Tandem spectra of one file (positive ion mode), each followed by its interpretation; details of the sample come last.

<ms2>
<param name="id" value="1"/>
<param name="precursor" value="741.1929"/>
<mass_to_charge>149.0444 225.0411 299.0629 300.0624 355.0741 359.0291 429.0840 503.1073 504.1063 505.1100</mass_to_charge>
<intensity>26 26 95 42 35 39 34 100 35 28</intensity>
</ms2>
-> Reads as siloxane background ion. Retention 383 s.

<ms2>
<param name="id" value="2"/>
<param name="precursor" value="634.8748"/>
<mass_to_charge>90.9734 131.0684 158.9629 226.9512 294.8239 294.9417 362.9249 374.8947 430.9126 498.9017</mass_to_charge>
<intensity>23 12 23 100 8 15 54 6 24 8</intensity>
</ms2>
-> Reads as inorganic or metal-containing ion. Retention 449 s.

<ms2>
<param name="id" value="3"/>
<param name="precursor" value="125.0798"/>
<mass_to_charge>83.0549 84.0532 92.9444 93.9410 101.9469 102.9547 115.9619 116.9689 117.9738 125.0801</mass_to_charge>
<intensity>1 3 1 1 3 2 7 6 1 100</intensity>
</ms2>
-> Reads as inorganic or metal-containing ion. Retention 448 s.

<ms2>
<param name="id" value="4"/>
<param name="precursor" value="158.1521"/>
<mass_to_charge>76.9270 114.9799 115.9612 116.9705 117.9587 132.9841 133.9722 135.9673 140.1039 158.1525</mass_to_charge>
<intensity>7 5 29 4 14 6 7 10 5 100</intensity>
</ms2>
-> Reads as inorganic or metal-containing ion. Retention 435 s.

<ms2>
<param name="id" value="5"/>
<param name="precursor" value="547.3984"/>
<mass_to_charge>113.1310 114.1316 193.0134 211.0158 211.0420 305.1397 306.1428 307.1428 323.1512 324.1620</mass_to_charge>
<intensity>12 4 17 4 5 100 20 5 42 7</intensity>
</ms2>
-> Composition C33H55O6+; not identified further. This scan alone may not settle the call. Retention 429 s.

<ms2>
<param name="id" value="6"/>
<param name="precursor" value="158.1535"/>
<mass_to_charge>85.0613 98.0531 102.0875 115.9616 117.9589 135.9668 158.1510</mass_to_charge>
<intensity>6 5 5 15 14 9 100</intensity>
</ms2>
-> Reads as inorganic or metal-containing ion. Retention 385 s.

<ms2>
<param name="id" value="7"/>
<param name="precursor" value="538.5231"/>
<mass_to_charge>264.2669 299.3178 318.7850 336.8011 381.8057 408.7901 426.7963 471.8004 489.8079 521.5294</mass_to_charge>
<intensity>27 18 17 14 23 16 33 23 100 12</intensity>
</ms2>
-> Composition C34H68NO3+; not identified further. This scan alone may not settle the call. Much of the strong signal is not assigned to this ion. Retention 434 s.

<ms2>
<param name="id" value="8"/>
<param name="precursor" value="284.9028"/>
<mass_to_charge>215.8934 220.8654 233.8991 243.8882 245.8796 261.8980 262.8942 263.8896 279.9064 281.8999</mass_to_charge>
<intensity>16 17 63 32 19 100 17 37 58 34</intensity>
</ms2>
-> Reads as inorganic or metal-containing ion. Retention 429 s.

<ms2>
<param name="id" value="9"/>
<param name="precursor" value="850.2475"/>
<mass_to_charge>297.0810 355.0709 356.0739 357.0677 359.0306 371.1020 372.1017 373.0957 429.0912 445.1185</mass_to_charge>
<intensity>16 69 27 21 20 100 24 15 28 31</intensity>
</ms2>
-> Reads as siloxane background ion. This scan alone may not settle the call. Retention 408 s.

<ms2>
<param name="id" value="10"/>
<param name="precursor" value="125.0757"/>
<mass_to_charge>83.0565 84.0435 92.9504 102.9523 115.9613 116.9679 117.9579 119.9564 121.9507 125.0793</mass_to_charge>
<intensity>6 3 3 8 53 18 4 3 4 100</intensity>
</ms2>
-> Reads as inorganic or metal-containing ion. Retention 447 s.

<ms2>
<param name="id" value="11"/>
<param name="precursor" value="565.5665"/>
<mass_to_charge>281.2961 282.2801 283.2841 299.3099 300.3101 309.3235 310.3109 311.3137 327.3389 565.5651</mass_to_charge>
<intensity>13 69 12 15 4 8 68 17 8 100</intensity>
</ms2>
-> Composition C36H73N2O2+; not identified further. This scan alone may not settle the call. Retention 439 s.

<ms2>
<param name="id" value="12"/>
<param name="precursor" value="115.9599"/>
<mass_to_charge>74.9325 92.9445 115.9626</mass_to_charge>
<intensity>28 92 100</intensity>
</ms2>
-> Reads as inorganic or metal-containing ion. This scan alone may not settle the call. Retention 404 s.

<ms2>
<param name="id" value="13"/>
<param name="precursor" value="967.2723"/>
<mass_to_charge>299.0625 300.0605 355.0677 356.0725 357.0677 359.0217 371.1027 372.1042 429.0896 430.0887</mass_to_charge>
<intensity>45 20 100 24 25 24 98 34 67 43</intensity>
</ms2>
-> Reads as siloxane background ion. This scan alone may not settle the call. Retention 438 s.

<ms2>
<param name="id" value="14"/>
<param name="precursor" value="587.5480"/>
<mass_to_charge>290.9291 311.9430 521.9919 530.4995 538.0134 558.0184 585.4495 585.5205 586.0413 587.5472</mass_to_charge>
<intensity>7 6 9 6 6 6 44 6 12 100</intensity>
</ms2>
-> Composition C36H72N2NaO2+; not identified further. This ion alone may not settle the call. Retention 443 s.

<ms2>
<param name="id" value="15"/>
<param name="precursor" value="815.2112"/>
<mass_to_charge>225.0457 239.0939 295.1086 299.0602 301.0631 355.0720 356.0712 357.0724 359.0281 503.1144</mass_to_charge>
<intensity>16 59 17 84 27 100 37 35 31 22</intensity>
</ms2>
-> Reads as siloxane background ion. This scan alone may not settle the call. Retention 409 s.

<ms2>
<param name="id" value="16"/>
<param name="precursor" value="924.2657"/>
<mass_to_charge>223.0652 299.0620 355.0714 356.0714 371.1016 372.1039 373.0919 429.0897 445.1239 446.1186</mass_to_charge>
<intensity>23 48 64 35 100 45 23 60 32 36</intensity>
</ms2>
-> Reads as siloxane background ion. This scan alone may not settle the call. Retention 436 s.

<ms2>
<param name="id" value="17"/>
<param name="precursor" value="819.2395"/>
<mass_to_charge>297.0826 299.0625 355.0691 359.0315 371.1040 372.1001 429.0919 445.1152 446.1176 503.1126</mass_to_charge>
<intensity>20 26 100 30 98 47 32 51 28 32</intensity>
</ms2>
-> Reads as siloxane background ion. This scan alone may not settle the call. Retention 384 s.

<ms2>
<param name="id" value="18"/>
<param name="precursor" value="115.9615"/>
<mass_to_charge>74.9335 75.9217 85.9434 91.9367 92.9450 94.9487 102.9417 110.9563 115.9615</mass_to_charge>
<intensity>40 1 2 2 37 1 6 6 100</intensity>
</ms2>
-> Reads as inorganic or metal-containing ion. This scan alone may not settle the call. Retention 447 s.

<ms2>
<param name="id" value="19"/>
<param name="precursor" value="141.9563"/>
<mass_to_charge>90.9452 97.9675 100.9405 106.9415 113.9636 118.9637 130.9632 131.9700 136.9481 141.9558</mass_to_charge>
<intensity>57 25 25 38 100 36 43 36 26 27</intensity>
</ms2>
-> Reads as inorganic or metal-containing ion. Retention 451 s.

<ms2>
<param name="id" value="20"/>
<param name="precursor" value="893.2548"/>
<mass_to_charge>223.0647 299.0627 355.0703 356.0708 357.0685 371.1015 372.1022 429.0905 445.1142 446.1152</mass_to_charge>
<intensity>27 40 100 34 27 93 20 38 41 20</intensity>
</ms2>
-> Reads as siloxane background ion. This scan alone may not settle the call. Retention 408 s.

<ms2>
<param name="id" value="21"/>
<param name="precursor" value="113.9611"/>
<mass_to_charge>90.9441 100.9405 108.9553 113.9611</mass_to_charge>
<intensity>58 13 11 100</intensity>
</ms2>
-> Reads as inorganic or metal-containing ion. Retention 454 s.

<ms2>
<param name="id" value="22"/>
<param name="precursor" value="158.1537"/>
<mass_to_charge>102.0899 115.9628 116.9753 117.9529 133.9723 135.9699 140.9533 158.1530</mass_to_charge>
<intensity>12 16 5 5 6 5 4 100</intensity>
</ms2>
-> Reads as inorganic or metal-containing ion. Retention 414 s.

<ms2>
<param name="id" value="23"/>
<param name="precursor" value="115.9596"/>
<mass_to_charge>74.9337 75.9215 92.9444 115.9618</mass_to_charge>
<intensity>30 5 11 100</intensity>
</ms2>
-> Reads as inorganic or metal-containing ion. This scan alone may not settle the call. Retention 432 s.

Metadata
Organism: Homo sapiens
Instrument: maXis
Sample: material: urine; clinical group: healthy
Title: DrugMetabolism
MassIVE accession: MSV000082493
